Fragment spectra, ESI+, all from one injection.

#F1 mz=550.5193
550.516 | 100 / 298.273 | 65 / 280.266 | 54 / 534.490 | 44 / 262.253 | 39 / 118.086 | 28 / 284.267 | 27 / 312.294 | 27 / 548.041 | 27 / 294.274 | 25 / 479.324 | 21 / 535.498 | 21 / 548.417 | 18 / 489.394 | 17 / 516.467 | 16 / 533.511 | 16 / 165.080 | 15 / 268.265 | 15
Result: Best ion formula, uncertain: C35H68NO3+. Retention time: 9.1 min.

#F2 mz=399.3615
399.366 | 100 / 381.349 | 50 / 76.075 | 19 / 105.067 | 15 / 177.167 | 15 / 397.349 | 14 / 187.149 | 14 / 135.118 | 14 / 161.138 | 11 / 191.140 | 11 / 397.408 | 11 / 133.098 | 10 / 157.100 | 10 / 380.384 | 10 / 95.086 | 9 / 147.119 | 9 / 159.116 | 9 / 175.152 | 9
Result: Small ions: 159.116 C12H15+, 157.100 C12H13+, 76.075 C3H10NO+. No confident formula. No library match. Retention time: 8.8 min.

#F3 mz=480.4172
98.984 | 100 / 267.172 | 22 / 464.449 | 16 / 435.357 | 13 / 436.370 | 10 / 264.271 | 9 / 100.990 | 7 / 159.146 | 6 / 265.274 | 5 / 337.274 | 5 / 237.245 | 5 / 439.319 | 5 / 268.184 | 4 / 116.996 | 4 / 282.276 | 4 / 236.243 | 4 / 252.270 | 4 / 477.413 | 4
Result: Ion C26H59NO4P+, likely [M+NH4]+ of C26H55O4P; structure open. Class: Organic phosphoric acids and derivatives. Retention time: 8.9 min.
Possible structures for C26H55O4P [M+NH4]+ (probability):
- didodecyl ethyl phosphate, CCCCCCCCCCCCOP(=O)(OCC)OCCCCCCCCCCCC, p=30%
- something else, p=70%
Annotated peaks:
- m/z 435.357 C24H52O4P+ (C2H7N lost)
- m/z 267.172 C12H28O4P+
- m/z 98.984 H4O4P+

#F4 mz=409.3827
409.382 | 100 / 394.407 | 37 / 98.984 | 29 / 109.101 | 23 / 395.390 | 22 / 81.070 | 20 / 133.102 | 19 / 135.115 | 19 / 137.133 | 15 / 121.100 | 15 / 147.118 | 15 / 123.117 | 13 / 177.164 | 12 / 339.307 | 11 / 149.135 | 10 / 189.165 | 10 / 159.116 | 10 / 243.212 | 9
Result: Best ion formula, uncertain: C30H49+. Retention time: 9.3 min.

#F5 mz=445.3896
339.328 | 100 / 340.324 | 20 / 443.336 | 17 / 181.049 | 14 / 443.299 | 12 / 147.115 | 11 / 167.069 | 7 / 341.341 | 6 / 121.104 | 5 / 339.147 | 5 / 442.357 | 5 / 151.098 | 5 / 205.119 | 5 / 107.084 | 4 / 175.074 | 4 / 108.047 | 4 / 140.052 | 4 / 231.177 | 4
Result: Best ion formula, uncertain: C26H53O5+. A better scan would help confirm this. Retention time: 8.8 min.

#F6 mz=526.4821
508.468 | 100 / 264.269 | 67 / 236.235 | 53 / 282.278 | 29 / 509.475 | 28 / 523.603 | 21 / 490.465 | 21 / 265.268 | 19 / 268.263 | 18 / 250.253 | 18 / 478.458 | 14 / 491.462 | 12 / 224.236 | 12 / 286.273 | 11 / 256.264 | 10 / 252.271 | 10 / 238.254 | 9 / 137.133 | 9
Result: Best ion formula, uncertain: C32H64NO4+. Retention time: 9.0 min.

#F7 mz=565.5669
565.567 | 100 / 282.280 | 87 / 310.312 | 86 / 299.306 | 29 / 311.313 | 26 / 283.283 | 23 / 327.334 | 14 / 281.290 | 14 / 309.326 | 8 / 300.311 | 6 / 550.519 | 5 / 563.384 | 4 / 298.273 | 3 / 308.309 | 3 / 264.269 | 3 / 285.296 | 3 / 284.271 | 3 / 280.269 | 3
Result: Composition C36H73N2O2+; not identified further. A better scan would help confirm this. Retention time: 9.2 min.

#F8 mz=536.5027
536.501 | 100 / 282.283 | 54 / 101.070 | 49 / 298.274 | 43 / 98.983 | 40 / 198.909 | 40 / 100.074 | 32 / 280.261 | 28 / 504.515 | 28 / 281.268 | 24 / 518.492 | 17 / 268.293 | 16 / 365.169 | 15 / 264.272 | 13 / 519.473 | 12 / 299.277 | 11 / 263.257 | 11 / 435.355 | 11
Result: Composition C34H66NO3+; not identified further. A better scan would help confirm this. Some main peaks are unassigned, so the spectrum may be mixed. Retention time: 8.9 min.

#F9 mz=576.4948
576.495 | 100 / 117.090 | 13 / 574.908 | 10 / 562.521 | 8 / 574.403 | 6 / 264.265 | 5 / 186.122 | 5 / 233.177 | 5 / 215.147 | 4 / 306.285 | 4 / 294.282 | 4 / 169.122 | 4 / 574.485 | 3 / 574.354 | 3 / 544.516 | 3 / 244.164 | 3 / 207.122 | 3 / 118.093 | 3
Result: Best ion formula, uncertain: C34H67NNaO4+. Another ion of the same compound would help confirm this. Retention time: 9.0 min.

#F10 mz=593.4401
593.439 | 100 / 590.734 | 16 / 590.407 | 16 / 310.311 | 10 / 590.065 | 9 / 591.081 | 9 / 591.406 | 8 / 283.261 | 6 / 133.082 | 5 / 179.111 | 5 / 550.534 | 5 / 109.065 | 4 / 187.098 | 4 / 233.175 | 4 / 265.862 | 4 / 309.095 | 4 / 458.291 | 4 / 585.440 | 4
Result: Best ion formula, uncertain: C30H61N2O9+. A better scan would help confirm this. Retention time: 9.0 min.

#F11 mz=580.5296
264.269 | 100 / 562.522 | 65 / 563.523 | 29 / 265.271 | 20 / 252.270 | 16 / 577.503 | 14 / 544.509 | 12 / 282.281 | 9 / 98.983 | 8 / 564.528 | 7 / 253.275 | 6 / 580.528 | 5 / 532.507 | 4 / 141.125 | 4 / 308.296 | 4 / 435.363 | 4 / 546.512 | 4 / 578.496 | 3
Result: Composition C36H70NO4+; not identified further. A better scan would help confirm this. Retention time: 8.9 min.

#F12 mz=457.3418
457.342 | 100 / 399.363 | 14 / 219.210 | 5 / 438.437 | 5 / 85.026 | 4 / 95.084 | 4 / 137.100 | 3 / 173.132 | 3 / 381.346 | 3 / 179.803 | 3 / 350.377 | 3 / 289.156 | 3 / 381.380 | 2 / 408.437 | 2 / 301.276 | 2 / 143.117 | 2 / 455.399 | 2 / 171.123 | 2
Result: Best ion formula, uncertain: C24H51NaO4P+. A better scan would help confirm this. Retention time: 8.8 min.

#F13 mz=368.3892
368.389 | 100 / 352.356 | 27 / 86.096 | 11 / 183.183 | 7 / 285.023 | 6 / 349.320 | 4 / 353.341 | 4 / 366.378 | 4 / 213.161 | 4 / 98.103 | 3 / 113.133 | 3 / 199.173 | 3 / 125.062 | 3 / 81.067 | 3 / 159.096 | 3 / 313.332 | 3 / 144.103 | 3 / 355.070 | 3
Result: Best ion formula, uncertain: C24H50NO+. Retention time: 8.9 min.

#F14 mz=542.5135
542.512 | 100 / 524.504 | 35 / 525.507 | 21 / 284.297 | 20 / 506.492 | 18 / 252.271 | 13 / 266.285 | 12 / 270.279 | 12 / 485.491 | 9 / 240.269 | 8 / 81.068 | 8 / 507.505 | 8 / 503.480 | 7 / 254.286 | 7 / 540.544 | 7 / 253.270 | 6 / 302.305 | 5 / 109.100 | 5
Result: Ion C33H68NO4+, likely [M+H]+ of C33H67NO4; structure open. Retention time: 9.1 min.

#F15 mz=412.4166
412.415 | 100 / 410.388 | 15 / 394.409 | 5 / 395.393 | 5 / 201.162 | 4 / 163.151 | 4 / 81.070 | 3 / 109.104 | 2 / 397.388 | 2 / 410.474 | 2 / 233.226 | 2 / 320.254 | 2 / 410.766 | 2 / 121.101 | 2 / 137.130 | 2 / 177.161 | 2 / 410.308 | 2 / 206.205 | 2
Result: Best ion formula, uncertain: C26H54NO2+. A better scan would help confirm this. Retention time: 9.2 min.

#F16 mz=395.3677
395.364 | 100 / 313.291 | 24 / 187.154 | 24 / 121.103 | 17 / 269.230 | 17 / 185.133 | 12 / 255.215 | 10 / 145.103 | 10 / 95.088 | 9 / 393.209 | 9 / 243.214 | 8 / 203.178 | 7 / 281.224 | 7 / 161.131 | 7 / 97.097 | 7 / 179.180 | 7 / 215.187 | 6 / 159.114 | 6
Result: No confident formula. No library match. Retention time: 9.1 min.

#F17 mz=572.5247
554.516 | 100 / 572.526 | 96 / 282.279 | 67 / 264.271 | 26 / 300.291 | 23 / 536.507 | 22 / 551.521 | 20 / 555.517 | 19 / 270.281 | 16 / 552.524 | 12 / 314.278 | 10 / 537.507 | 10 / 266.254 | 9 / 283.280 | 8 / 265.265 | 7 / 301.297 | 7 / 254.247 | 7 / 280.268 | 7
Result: Composition C34H70NO5+; not identified further. A better scan would help confirm this. Retention time: 9.2 min.

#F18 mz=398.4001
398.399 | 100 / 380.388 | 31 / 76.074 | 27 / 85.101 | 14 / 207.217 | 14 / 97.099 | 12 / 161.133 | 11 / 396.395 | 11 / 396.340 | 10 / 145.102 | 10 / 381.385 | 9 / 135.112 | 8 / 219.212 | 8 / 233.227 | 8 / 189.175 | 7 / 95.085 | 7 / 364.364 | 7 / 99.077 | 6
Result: Best ion formula, uncertain: C25H52NO2+. Retention time: 8.8 min.

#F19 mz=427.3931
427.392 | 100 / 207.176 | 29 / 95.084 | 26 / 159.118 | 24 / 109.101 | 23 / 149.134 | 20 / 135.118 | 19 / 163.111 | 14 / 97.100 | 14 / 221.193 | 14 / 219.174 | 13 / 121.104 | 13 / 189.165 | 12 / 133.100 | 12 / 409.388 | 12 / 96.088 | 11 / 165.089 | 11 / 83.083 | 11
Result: Composition C30H51O+; not identified further. Retention time: 9.2 min.

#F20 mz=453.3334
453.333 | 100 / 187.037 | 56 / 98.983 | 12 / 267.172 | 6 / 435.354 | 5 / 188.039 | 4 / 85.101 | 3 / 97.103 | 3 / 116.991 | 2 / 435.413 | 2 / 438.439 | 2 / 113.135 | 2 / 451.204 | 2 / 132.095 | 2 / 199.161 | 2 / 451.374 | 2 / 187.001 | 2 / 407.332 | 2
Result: Best ion formula, uncertain: C28H46NaO3+. Another ion of the same compound would help confirm this. Retention time: 9.1 min.
Annotated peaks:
- m/z 453.333 C28H46NaO3+ precursor
- m/z 267.172 C17H24NaO+ (C11H22O2 lost)
- m/z 187.037 C9H8NaO3+
- m/z 85.101 C6H13+

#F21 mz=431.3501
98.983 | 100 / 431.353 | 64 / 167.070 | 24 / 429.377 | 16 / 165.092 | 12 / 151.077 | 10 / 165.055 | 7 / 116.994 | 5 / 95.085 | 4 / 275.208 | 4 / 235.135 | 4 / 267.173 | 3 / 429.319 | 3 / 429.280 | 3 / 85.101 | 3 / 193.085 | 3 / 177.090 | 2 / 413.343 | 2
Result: Best ion formula, uncertain: C28H47O3+. A better scan would help confirm this. Some main peaks are unassigned, so the spectrum may be mixed. Retention time: 9.2 min.

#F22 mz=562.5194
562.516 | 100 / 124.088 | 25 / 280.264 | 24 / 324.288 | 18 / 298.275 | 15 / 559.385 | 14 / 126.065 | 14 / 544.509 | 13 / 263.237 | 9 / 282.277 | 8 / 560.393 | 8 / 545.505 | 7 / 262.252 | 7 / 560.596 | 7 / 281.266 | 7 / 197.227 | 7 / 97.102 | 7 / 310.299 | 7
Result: Best ion formula, uncertain: C36H68NO3+. Retention time: 9.0 min.

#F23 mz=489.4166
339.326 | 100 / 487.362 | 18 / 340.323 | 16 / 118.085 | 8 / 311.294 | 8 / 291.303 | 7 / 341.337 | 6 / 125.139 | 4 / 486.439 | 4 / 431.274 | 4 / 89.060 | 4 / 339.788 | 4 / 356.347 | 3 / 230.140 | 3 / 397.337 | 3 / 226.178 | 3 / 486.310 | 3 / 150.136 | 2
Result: Best ion formula, uncertain: C28H57O6+. A better scan would help confirm this. Retention time: 8.8 min.
Annotated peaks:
- m/z 339.326 C22H43O2+ (C6H14O4 lost)
- m/z 311.294 C20H39O2+ (C8H18O4 lost)

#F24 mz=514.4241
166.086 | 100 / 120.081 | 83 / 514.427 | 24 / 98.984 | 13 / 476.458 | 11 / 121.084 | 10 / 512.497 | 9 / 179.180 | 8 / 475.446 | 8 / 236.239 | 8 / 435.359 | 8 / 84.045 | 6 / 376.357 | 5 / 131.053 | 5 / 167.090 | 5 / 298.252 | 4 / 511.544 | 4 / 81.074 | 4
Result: Best ion formula, uncertain: C33H56NO3+. Class: Carboxylic acids and derivatives. Retention time: 9.0 min.
Annotated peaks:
- m/z 514.427 C33H56NO3+ precursor
- m/z 376.357 C25H46NO+ (C8H10O2 lost)
- m/z 298.252 C21H32N+
- m/z 166.086 C9H12NO2+
- m/z 120.081 C8H10N+
- m/z 84.045 C4H6NO+

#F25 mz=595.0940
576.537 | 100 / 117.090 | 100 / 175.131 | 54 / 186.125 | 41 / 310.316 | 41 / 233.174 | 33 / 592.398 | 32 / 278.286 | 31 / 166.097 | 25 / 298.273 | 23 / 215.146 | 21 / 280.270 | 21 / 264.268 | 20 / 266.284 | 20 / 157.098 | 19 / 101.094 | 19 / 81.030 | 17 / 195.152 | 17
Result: Small ions: 166.097 C8H12N3O+. No confident formula. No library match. Retention time: 9.2 min.

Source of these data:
Sample origin: Homo sapiens
Acquired on: maXis impact HD
Method: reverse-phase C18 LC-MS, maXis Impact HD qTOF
Material: stool (fecal swab)
Extract: 90% ethanol-water
Project: American Gut Phase 1 - Metabolomics
Keywords: human, stool, fecal, metabolome
